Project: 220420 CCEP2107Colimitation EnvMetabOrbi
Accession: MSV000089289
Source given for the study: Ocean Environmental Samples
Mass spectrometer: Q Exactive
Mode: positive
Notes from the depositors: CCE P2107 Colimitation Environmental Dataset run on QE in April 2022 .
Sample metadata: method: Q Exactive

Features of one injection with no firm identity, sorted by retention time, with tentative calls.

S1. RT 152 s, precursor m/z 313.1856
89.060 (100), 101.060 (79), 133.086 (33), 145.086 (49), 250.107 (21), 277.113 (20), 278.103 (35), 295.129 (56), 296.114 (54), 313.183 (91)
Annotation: Fragments with one fitting formula: 133.086 C6H13O3+, 101.060 C5H9O2+, 89.060 C4H9O2+. Possible markers: 133.086 (polyethylene glycol unit), 89.060 (polyethylene glycol unit).

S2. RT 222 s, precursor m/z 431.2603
88.039 (20) C3H6NO2+, 89.060 (100) C4H9O2+, 133.086 (76) C6H13O3+, 177.112 (22) C8H17O4+, 332.121 (6), 350.132 (8), 371.228 (70) C16H35O9+, 378.123 (9), 378.170 (6), 396.134 (13)
Annotation: C17H39N2O10+; most likely C17H35NO10 as [M+NH4]+. No structure assigned.
Structure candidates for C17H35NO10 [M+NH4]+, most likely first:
- NC(=O)OCCOCCOCCOCCOCCOCCOCCOCCO (in silico) 0.22
- not listed 0.78

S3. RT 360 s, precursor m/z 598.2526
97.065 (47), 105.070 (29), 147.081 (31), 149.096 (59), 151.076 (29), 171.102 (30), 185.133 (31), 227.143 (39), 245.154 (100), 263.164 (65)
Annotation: Fragments with one fitting formula: 171.102 C9H15O3+, 151.076 C9H11O2+, 149.096 C10H13O+, 105.070 C8H9+, 97.065 C6H9O+. Candidate ion formulas, none certain: C32H37N3NaO7+ (score 0.12, explains 100%).

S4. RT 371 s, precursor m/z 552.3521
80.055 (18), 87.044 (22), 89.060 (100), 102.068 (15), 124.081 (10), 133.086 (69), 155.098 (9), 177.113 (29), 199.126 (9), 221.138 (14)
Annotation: Fragments with one fitting formula: 133.086 C6H13O3+, 89.060 C4H9O2+, 87.044 C4H7O2+. Possible markers: 133.086 (polyethylene glycol unit), 89.060 (polyethylene glycol unit).

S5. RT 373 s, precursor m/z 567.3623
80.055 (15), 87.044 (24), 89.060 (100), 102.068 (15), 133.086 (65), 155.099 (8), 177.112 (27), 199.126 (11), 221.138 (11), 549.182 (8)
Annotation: Fragments with one fitting formula: 133.086 C6H13O3+, 89.060 C4H9O2+, 87.044 C4H7O2+. Possible markers: 133.086 (polyethylene glycol unit), 89.060 (polyethylene glycol unit). Candidate ion formulas, none certain: C28H52N2NaO8+ (score 0.22, explains 69%).

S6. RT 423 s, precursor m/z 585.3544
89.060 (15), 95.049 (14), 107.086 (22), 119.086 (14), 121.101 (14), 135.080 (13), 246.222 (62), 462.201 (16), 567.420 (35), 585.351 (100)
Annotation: Fragments with one fitting formula: 135.080 C9H11O+, 121.101 C9H13+, 119.086 C9H11+, 107.086 C8H11+, 95.049 C6H7O+, 89.060 C4H9O2+. Possible markers: 89.060 (polyethylene glycol unit).

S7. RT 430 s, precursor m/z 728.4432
87.044 (17) C4H7O2+, 89.060 (68) C4H9O2+, 91.054 (8) C7H7+, 93.070 (20) C7H9+, 121.065 (100) C8H9O+, 133.086 (41) C6H13O3+, 147.081 (10) C10H11O+, 165.091 (35) C10H13O2+, 177.112 (9) C8H17O4+, 209.117 (9) C12H17O3+
Annotation: [M+NH4]+ of C34H62O15; best candidate, uncertain: OCCOCCOCCOCCOCCOCCOCCOCCOCCOCCOCCOCCOCCOCCOc1ccccc1. Class: Phenol ethers.
Structure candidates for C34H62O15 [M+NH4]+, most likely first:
- OCCOCCOCCOCCOCCOCCOCCOCCOCCOCCOCCOCCOCCOCCOc1ccccc1 0.64
- not listed 0.36

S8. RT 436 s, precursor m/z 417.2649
87.044 (15) C4H7O2+, 89.060 (77), 91.054 (9) C7H7+, 93.070 (22) C7H9+, 95.049 (9) C6H7O+, 121.065 (100) C8H9O+, 133.086 (45), 147.081 (10) C10H11O+, 165.091 (30) C10H13O2+, 177.112 (15)
Annotation: Tentative composition C25H37O5+.

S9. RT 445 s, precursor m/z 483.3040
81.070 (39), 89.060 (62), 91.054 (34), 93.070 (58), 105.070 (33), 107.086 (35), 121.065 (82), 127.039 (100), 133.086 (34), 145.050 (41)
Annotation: Fragments with one fitting formula: 145.050 C6H9O4+, 133.086 C6H13O3+, 127.039 C6H7O3+, 121.065 C8H9O+, 107.086 C8H11+, 105.070 C8H9+, 93.070 C7H9+, 91.054 C7H7+, 89.060 C4H9O2+, 81.070 C6H9+. Possible markers: 133.086 (polyethylene glycol unit), 91.054 (benzyl or tropylium), 89.060 (polyethylene glycol unit).

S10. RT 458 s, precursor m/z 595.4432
86.097 (9) C5H12N+, 116.071 (22) C5H10NO2+, 122.097 (5) C8H12N+, 173.092 (51) C7H13N2O3+, 182.117 (5) C10H16NO2+, 310.274 (100) C19H36NO2+, 423.359 (13) C25H47N2O3+, 482.360 (20) C26H48N3O5+, 577.436 (5), 595.444 (84) precursor
Annotation: Tentative composition C32H59N4O6+.

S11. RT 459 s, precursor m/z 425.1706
243.114 (13) C14H15N2O2+, 305.130 (14) C19H17N2O2+, 311.139 (16) C18H19N2O3+, 323.139 (67) C19H19N2O3+, 337.155 (13) C20H21N2O3+, 361.156 (11) C22H21N2O3+, 365.150 (100) C21H21N2O4+, 383.161 (34) C21H23N2O5+, 407.160 (26) C23H23N2O5+, 425.168 (27) precursor
Annotation: C23H25N2O6+; most likely C23H24N2O6 as [M+H]+. No structure assigned.

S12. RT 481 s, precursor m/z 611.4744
86.097 (70) C5H12N+, 89.060 (4), 116.071 (22) C5H10NO2+, 189.124 (14) C8H17N2O3+, 310.274 (100) C19H36NO2+, 423.358 (19) C25H47N2O3+, 498.391 (20) C27H52N3O5+, 611.475 (53) precursor
Annotation: C33H63N4O6+; most likely C33H62N4O6 as [M+H]+. No structure assigned.

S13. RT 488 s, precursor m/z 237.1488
107.086 (29) C8H11+, 111.117 (34) C8H15+, 123.081 (23) C8H11O+, 177.091 (26) C11H13O2+, 177.128 (24) C12H17O+, 179.107 (21) C11H15O2+, 191.143 (83) C13H19O+, 201.128 (21) C14H17O+, 219.138 (100) C14H19O2+, 237.149 (52) precursor
Annotation: C14H21O3+; most likely C14H20O3 as [M+H]+. No structure assigned. A better scan would help confirm this.
Structure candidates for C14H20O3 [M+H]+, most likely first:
- CC(=O)C=C(C)C12OOC(C=C1C)CC2(C)C 0.16
- foedanolide, CCCCC1C(=O)C(C)=C(C)C12CCC(=O)O2 0.04
- not listed 0.80

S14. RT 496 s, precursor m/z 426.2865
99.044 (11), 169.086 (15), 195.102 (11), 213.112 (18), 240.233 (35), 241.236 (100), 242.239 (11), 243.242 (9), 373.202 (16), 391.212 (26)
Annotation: Fragments with one fitting formula: 169.086 C9H13O3+, 99.044 C5H7O2+.

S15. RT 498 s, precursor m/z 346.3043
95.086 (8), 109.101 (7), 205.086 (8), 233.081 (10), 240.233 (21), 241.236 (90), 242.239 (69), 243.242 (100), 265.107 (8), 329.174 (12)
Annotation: Fragments with one fitting formula: 109.101 C8H13+, 95.086 C7H11+.

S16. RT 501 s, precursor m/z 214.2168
81.070 (13) C6H9+, 83.086 (7) C6H11+, 95.049 (12), 95.086 (22) C7H11+, 97.101 (6) C7H13+, 109.101 (9) C8H13+, 141.001 (26), 158.027 (11), 196.206 (4) C13H26N+, 214.217 (100) precursor
Annotation: C13H28NO+; most likely C13H27NO as [M+H]+. No structure assigned.

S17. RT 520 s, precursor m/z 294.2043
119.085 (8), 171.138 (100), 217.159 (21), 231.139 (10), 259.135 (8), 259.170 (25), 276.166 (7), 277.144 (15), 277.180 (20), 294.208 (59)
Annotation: Fragments with one fitting formula: 171.138 C10H19O2+.

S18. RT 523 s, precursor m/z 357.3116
81.070 (3), 95.086 (7) C7H11+, 109.065 (6) C7H9O+, 169.159 (3), 240.232 (22) C15H30NO+, 254.212 (26) C15H28NO2+, 254.248 (100) C16H32NO+
Annotation: C20H41N2O3+; most likely C20H40N2O3 as [M+H]+. No structure assigned.
Structure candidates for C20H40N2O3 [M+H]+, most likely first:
- carboxymethyl-dimethyl-[3-(tridecanoylamino)propyl]azanium, CCCCCCCCCCCCC(=O)NCCC[N+](C)(C)CC(=O)[O-] 0.26
- not listed 0.74

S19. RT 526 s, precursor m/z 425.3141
81.070 (23) C6H9+, 83.086 (30) C6H11+, 95.049 (16) C6H7O+, 95.086 (23) C7H11+, 107.086 (18) C8H11+, 109.065 (16) C7H9O+, 109.101 (21) C8H13+, 266.285 (29) C18H36N+, 284.295 (100) C18H38NO+, 382.270 (17)
Annotation: C20H46N2O5P+; most likely C20H45N2O5P as [M+H]+. No structure assigned.
Structure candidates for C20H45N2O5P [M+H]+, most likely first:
- CCCCCCCCCCCCCCCC(O)C(N)COP(=O)(O)OCCN (in silico) 0.10
- not listed 0.90

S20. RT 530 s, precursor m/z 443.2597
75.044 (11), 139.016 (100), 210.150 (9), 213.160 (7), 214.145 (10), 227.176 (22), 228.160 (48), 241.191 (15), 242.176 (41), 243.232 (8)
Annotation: Fragments with one fitting formula: 75.044 C3H7O2+.

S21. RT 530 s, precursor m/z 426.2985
86.097 (11) C5H12N+, 95.086 (9) C7H11+, 104.107 (100) C5H14NO+, 107.086 (11) C8H11+, 109.101 (13) C8H13+, 135.080 (9) C9H11O+, 184.074 (12) C5H15NO4P+, 391.214 (12), 409.198 (9), 426.300 (18) precursor
Annotation: A weak lead: LPC O-12:0, C20H44NO6P, [M+H]+.

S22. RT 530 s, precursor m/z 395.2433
93.070 (18) C7H9+, 95.086 (25) C7H11+, 107.086 (61) C8H11+, 109.101 (26) C8H13+, 135.117 (42) C10H15+, 145.101 (18) C11H13+, 153.128 (29) C10H17O+, 163.112 (62) C11H15O+, 181.123 (75) C11H17O2+, 199.133 (100) C11H19O3+
Annotation: C22H35O6+; most likely C22H34O6 as [M+H]+. No structure assigned.

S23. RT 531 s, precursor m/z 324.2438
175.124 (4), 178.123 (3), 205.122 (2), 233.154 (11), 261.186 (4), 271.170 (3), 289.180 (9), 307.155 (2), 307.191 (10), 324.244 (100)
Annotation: Not annotated.

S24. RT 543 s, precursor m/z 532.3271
91.054 (11) C7H7+, 97.065 (32) C6H9O+, 119.086 (11) C9H11+, 136.076 (16) C8H10NO+, 139.016 (95), 140.019 (13), 154.087 (36) C8H12NO2+, 201.035 (32), 514.317 (64) C30H44NO6+, 532.328 (100) precursor
Annotation: C30H46NO7+; most likely C30H45NO7 as [M+H]+. No structure assigned. A better scan would help confirm this.

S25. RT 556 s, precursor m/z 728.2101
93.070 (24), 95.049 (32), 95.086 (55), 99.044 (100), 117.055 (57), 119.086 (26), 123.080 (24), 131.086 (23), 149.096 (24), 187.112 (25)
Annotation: Fragments with one fitting formula: 149.096 C10H13O+, 131.086 C10H11+, 123.080 C8H11O+, 119.086 C9H11+, 117.055 C5H9O3+, 99.044 C5H7O2+, 95.086 C7H11+, 95.049 C6H7O+, 93.070 C7H9+. Candidate ion formulas, none certain: C38H38N3O8S2+ (score 0.14, explains 100%).

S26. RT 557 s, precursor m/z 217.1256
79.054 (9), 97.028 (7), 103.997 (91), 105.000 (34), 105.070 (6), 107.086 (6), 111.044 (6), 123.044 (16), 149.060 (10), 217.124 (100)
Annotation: Unknown.

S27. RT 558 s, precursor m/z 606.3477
93.070 (31) C7H9+, 95.049 (33) C6H7O+, 121.065 (45) C8H9O+, 125.096 (43) C8H13O+, 183.175 (36) C12H23O+, 213.112 (45) C11H17O4+, 227.128 (100) C12H19O4+, 383.206 (46) C20H31O7+, 397.222 (31) C21H33O7+, 401.218 (59) C20H33O8+
Annotation: Tentative composition C29H52NO12+.

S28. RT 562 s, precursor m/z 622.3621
81.070 (37) C6H9+, 109.065 (30) C7H9O+, 121.101 (28) C9H13+, 123.117 (49) C9H15+, 133.101 (21) C10H13+, 147.117 (28) C11H15+, 439.321 (47) C29H43O3+, 457.331 (59) C29H45O4+, 475.343 (100) C29H47O5+, 507.368 (29)
Annotation: C30H56NO10S+; most likely C30H52O10S as [M+NH4]+. No structure assigned.

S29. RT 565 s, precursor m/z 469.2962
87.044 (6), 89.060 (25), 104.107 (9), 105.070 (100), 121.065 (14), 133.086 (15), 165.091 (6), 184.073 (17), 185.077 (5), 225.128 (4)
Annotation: Fragments with one fitting formula: 165.091 C10H13O2+, 133.086 C6H13O3+, 121.065 C8H9O+, 105.070 C8H9+, 104.107 C5H14NO+, 89.060 C4H9O2+, 87.044 C4H7O2+. Possible markers: 89.060 (polyethylene glycol unit).

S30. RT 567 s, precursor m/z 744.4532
87.044 (16) C4H7O2+, 89.060 (64) C4H9O2+, 99.044 (16) C5H7O2+, 105.070 (100) C8H9+, 121.065 (16) C8H9O+, 131.086 (10) C10H11+, 133.086 (39) C6H13O3+, 147.080 (11) C10H11O+, 225.127 (13) C16H17O+, 269.155 (19) C18H21O2+
Annotation: Tentative composition C38H66NO13+.
